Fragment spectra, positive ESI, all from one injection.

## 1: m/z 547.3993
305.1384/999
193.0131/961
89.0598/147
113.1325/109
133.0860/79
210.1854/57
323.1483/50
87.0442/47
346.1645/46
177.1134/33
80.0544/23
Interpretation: Ion C33H55O6+, likely [M+H]+ of C33H54O6; structure open. It comes off at 659 s.
Peak formulas, by exact mass: 87.0442: C4H7O2+; 113.1325: C8H17+; 193.0131: C9H5O5+; 305.1384: C17H21O5+; 323.1483: C17H23O6+
Chance of each structure for C33H54O6 [M+H]+: Tris(2-ethylhexyl)trimellitate, CCCCC(CC)COC(=O)c1ccc(C(=O)OCC(CC)CCCC)c(C(=O)OCC(CC)CCCC)c1 (0.30); trioctyl benzene-1,2,4-tricarboxylate, CCCCCCCCOC(=O)c1ccc(C(=O)OCCCCCCCC)c(C(=O)OCCCCCCCC)c1 (0.15); tris(6-methylheptyl) benzene-1,2,4-tricarboxylate, CC(C)CCCCCOC(=O)c1ccc(C(=O)OCCCCCC(C)C)c(C(=O)OCCCCCC(C)C)c1 (0.14); other (0.41)

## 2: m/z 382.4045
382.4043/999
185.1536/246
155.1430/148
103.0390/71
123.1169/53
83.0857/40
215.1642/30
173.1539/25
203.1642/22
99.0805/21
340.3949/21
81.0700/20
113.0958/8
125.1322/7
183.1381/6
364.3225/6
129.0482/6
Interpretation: Ion formula probably C25H52NO+. It comes off at 659 s.

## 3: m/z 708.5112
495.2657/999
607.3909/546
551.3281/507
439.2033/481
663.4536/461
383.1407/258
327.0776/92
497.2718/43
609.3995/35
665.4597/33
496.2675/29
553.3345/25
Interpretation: Precursor loses C2H7N to 663.4536. Candidate ion formulas, none certain: C44H71NO4P+, score 0.14. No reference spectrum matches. It comes off at 661 s.

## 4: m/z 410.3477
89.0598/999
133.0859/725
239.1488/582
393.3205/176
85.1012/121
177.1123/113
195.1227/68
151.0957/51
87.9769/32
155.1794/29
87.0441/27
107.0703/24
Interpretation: [M+NH4]+ of C21H44O6; a weak lead is 2-[2-[2-[2-(2-undecoxyethoxy)ethoxy]ethoxy]ethoxy]ethanol, CCCCCCCCCCCOCCOCCOCCOCCOCCO or something close to it. It comes off at 639 s.
Peak formulas, by exact mass: 85.1012: C6H13+; 151.0957: C6H15O4+; 195.1227: C8H19O5+; 239.1488: C10H23O6+ (loss of C11H25N); 393.3205: C21H45O6+ (loss of NH3)
Chance of each structure for C21H44O6 [M+NH4]+: 2-[2-[2-[2-(2-undecoxyethoxy)ethoxy]ethoxy]ethoxy]ethanol, CCCCCCCCCCCOCCOCCOCCOCCOCCO (0.66); CC(C)CCCCCCCCOCCOCCOCCOCCOCCO (0.05); other (0.29)

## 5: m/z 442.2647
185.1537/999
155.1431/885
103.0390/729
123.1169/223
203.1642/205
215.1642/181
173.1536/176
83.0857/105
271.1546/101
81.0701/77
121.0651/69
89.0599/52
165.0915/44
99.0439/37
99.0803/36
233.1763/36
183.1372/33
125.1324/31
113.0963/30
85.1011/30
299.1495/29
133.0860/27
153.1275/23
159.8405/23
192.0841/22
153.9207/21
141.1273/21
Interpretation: Ion C19H40NO10+, likely [M+NH4]+ of C19H36O10; structure open. This scan alone may not settle the call. It comes off at 658 s.
Peak formulas, by exact mass: 81.0701: C6H9+; 83.0857: C6H11+; 89.0599: C4H9O2+; 103.0390: C4H7O3+; 121.0651: C8H9O+; 123.1169: C9H15+; 155.1431: C10H19O+; 165.0915: C10H13O2+; 173.1536: C10H21O2+; 185.1537: C11H21O2+; 203.1642: C11H23O3+; 215.1642: C12H23O3+

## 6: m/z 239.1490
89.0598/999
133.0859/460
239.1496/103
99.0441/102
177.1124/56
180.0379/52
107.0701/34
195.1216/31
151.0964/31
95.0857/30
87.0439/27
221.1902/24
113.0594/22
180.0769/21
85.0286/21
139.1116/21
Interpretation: [M+H]+ of C10H22O6; best candidate, uncertain: pentaethylene glycol, OCCOCCOCCOCCOCCO. It comes off at 651 s.
Peak formulas, by exact mass: 89.0598: C4H9O2+ (loss of C6H14O4); 99.0441: C5H7O2+ (loss of C5H16O4); 133.0859: C6H13O3+ (loss of C4H10O3); 177.1124: C8H17O4+ (loss of C2H6O2); 239.1496: C10H23O6+ precursor
Chance of each structure for C10H22O6 [M+H]+: pentaethylene glycol, OCCOCCOCCOCCOCCO (0.62); other (0.38)

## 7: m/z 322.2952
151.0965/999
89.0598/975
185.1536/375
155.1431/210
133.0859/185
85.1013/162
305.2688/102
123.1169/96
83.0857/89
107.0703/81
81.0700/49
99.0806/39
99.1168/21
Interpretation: [M+NH4]+ of C17H36O4; a weak lead is 2-[2-(2-undecoxyethoxy)ethoxy]ethanol, CCCCCCCCCCCOCCOCCOCCO or something close to it. It comes off at 640 s.
Peak formulas, by exact mass: 81.0700: C6H9+; 83.0857: C6H11+; 85.1013: C6H13+; 107.0703: C4H11O3+; 123.1169: C9H15+ (loss of C8H25NO4); 151.0965: C6H15O4+ (loss of C11H25N); 155.1431: C10H19O+ (loss of C7H21NO3); 305.2688: C17H37O4+ (loss of NH3)
Chance of each structure for C17H36O4 [M+NH4]+: 2-[2-(2-undecoxyethoxy)ethoxy]ethanol, CCCCCCCCCCCOCCOCCOCCO (0.66); 2-[2-[2-(9-methyldecoxy)ethoxy]ethoxy]ethanol, CC(C)CCCCCCCCOCCOCCOCCO (0.07); other (0.27)

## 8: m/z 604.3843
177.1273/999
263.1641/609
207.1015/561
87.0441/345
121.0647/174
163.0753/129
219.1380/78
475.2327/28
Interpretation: [M+NH4]+ of C34H50O8, probably Cc1cc(CCC(=O)OCCOCCOCCOC(=O)CCc2cc(C)c(O)c(C(C)(C)C)c2)cc(C(C)(C)C)c1O. Likely class: Benzene and substituted derivatives. It comes off at 643 s.
Peak formulas, by exact mass: 87.0441: C4H7O2+; 121.0647: C8H9O+; 163.0753: C10H11O2+; 177.1273: C12H17O+; 207.1015: C12H15O3+; 219.1380: C14H19O2+; 263.1641: C16H23O3+
Chance of each structure for C34H50O8 [M+NH4]+: Cc1cc(CCC(=O)OCCOCCOCCOC(=O)CCc2cc(C)c(O)c(C(C)(C)C)c2)cc(C(C)(C)C)c1O (0.85); other (0.15)

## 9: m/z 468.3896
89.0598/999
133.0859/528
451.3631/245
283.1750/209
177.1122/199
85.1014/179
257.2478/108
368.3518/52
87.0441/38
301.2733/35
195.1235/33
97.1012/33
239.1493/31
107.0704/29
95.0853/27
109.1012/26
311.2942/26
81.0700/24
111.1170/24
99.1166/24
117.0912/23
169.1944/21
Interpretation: Ion C24H54NO7+, likely [M+NH4]+ of C24H50O7; structure open. It comes off at 655 s.
Peak formulas, by exact mass: 85.1014: C6H13+; 257.2478: C16H33O2+; 283.1750: C12H27O7+ (loss of C12H27N); 368.3518: C23H46NO2+ (loss of CH8O5); 451.3631: C24H51O7+ (loss of NH3)
Chance of each structure for C24H50O7 [M+NH4]+: Hexaethylene glycol monododecyl ether, CCCCCCCCCCCCOCCOCCOCCOCCOCCOCCO (0.23); CCCCCCCCCCC(C)OCCOCCOCCOCCOCCOCCO (in silico) (0.05); other (0.72)

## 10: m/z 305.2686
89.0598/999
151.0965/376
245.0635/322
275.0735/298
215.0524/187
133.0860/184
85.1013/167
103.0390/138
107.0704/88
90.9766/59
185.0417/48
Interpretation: [M+H]+ of C17H36O4; a weak lead is 2-[2-(2-undecoxyethoxy)ethoxy]ethanol, CCCCCCCCCCCOCCOCCOCCO or something close to it. Likely class: Organooxygen compounds. It comes off at 641 s.
Peak formulas, by exact mass: 85.1013: C6H13+; 103.0390: C4H7O3+; 107.0704: C4H11O3+ (loss of C13H26O); 151.0965: C6H15O4+ (loss of C11H22)
Chance of each structure for C17H36O4 [M+H]+: 2-[2-(2-undecoxyethoxy)ethoxy]ethanol, CCCCCCCCCCCOCCOCCOCCO (0.69); other (0.31)

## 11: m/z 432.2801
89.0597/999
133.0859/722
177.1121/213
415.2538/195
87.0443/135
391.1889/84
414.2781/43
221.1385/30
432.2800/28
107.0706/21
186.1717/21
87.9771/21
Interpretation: [M+NH4]+ of C18H38O10, probably Nonaethylene glycol, OCCOCCOCCOCCOCCOCCOCCOCCOCCO. It comes off at 647 s.
Peak formulas, by exact mass: 87.0443: C4H7O2+; 89.0597: C4H9O2+; 133.0859: C6H13O3+; 177.1121: C8H17O4+; 415.2538: C18H39O10+ (loss of NH3); 432.2800: C18H42NO10+ precursor
Chance of each structure for C18H38O10 [M+NH4]+: Nonaethylene glycol, OCCOCCOCCOCCOCCOCCOCCOCCOCCO (0.87); other (0.13)

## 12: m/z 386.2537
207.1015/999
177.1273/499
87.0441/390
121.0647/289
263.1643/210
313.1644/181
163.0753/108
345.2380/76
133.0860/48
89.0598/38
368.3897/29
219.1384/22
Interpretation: [M+NH4]+ of C20H32O6, probably Cc1cc(CCC(=O)OCCOCCOCCO)cc(C(C)(C)C)c1O. It comes off at 639 s.
Peak formulas, by exact mass: 87.0441: C4H7O2+; 121.0647: C8H9O+; 133.0860: C6H13O3+; 163.0753: C10H11O2+; 177.1273: C12H17O+; 207.1015: C12H15O3+ (loss of C8H21NO3); 313.1644: C16H25O6+ (loss of C4H11N)
Chance of each structure for C20H32O6 [M+NH4]+: Cc1cc(CCC(=O)OCCOCCOCCO)cc(C(C)(C)C)c1O (0.80); other (0.20)

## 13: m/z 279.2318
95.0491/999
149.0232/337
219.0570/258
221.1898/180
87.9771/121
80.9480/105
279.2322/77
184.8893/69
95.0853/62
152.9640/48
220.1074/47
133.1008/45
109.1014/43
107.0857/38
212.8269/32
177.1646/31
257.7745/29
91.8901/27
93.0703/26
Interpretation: The ion is C18H31O2+. This scan alone may not settle the call. It comes off at 644 s.
Peak formulas, by exact mass: 95.0491: C6H7O+ (loss of C12H24O); 95.0853: C7H11+ (loss of C11H20O2); 109.1014: C8H13+ (loss of C10H18O2); 133.1008: C10H13+ (loss of C8H18O2); 221.1898: C15H25O+ (loss of C3H6O); 279.2322: C18H31O2+ precursor

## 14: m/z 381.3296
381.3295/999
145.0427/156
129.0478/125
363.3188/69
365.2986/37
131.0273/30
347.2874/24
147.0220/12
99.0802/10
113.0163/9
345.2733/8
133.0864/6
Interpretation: Precursor loses H2O to 363.3188. No formula scored well. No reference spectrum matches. It comes off at 642 s.

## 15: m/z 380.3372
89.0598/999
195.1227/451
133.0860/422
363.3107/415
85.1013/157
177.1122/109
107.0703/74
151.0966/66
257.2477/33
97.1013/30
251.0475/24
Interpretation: [M+NH4]+ of C20H42O5; probably 3,6,9,12-Tetraoxatetracosan-1-ol, CCCCCCCCCCCCOCCOCCOCCOCCO or a near isomer. It comes off at 656 s.
Peak formulas, by exact mass: 85.1013: C6H13+; 107.0703: C4H11O3+; 151.0966: C6H15O4+; 195.1227: C8H19O5+ (loss of C12H27N); 363.3107: C20H43O5+ (loss of NH3)
Chance of each structure for C20H42O5 [M+NH4]+: 3,6,9,12-Tetraoxatetracosan-1-ol, CCCCCCCCCCCCOCCOCCOCCOCCO (0.83); 2-[2-[2-[2-(3-methylundecoxy)ethoxy]ethoxy]ethoxy]ethanol, CCCCCCCCC(C)CCOCCOCCOCCOCCO (0.06); other (0.11)

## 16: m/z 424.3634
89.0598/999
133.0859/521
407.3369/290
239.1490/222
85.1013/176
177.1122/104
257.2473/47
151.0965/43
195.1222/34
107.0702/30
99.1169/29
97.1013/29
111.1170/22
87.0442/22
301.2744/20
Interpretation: [M+NH4]+ of C22H46O6; a weak lead is Laureth-5, CCCCCCCCCCCCOCCOCCOCCOCCOCCO or something close to it. It comes off at 655 s.
Peak formulas, by exact mass: 85.1013: C6H13+; 151.0965: C6H15O4+; 239.1490: C10H23O6+ (loss of C12H27N); 407.3369: C22H47O6+ (loss of NH3)
Chance of each structure for C22H46O6 [M+NH4]+: Laureth-5, CCCCCCCCCCCCOCCOCCOCCOCCOCCO (0.54); other (0.46)

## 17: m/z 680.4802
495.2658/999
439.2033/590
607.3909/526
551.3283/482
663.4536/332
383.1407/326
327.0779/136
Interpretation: [M+NH4]+ of C42H63O4P, probably Tris(2,4-di-tert-butylphenyl)phosphate, CC(C)(C)c1ccc(OP(=O)(Oc2ccc(C(C)(C)C)cc2C(C)(C)C)Oc2ccc(C(C)(C)C)cc2C(C)(C)C)c(C(C)(C)C)c1. It comes off at 660 s.
Peak formulas, by exact mass: 327.0779: C18H16O4P+; 383.1407: C22H24O4P+; 439.2033: C26H32O4P+; 495.2658: C30H40O4P+ (loss of C12H27N); 551.3283: C34H48O4P+ (loss of C8H19N); 607.3909: C38H56O4P+ (loss of C4H11N); 663.4536: C42H64O4P+ (loss of NH3)
Chance of each structure for C42H63O4P [M+NH4]+: Tris(2,4-di-tert-butylphenyl)phosphate, CC(C)(C)c1ccc(OP(=O)(Oc2ccc(C(C)(C)C)cc2C(C)(C)C)Oc2ccc(C(C)(C)C)cc2C(C)(C)C)c(C(C)(C)C)c1 (0.84); other (0.16)

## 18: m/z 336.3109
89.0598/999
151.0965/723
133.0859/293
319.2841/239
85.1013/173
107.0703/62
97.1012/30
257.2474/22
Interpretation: [M+NH4]+ of C18H38O4; probably Triethylene Glycol Monododecyl Ether, CCCCCCCCCCCCOCCOCCOCCO or a near isomer. Likely class: Organooxygen compounds. It comes off at 656 s.
Peak formulas, by exact mass: 85.1013: C6H13+; 107.0703: C4H11O3+; 151.0965: C6H15O4+ (loss of C12H27N); 319.2841: C18H39O4+ (loss of NH3)
Chance of each structure for C18H38O4 [M+NH4]+: Triethylene Glycol Monododecyl Ether, CCCCCCCCCCCCOCCOCCOCCO (0.72); 2-[2-[2-(10-methylundecoxy)ethoxy]ethoxy]ethanol, CC(C)CCCCCCCCCOCCOCCOCCO (0.06); 2-[2-[2-(3-methylundecoxy)ethoxy]ethoxy]ethanol, CCCCCCCCC(C)CCOCCOCCOCCO (0.05); 2-[2-[2-(9-methylundecoxy)ethoxy]ethoxy]ethanol, CCC(C)CCCCCCCCOCCOCCOCCO (0.04); 2-[2-[2-(5-methylundecoxy)ethoxy]ethoxy]ethanol, CCCCCCC(C)CCCCOCCOCCOCCO (0.03); other (0.10)

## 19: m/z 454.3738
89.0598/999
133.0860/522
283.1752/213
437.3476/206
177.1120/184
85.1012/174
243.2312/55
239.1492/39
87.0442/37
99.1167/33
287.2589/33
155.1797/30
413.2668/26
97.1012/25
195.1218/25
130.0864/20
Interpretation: [M+NH4]+ of C23H48O7; a weak lead is CCCCCCCCCCCOCCOCCOCCOCCOCCOCCO or something close to it. It comes off at 639 s.
Peak formulas, by exact mass: 85.1012: C6H13+; 89.0598: C4H9O2+; 133.0860: C6H13O3+; 177.1120: C8H17O4+; 243.2312: C15H31O2+; 283.1752: C12H27O7+ (loss of C11H25N); 437.3476: C23H49O7+ (loss of NH3)
Chance of each structure for C23H48O7 [M+NH4]+: CCCCCCCCCCCOCCOCCOCCOCCOCCOCCO (0.66); other (0.34)

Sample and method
Mass spectrometer: Q Exactive
Method: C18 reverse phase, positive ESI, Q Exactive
Run type: blank
Dataset: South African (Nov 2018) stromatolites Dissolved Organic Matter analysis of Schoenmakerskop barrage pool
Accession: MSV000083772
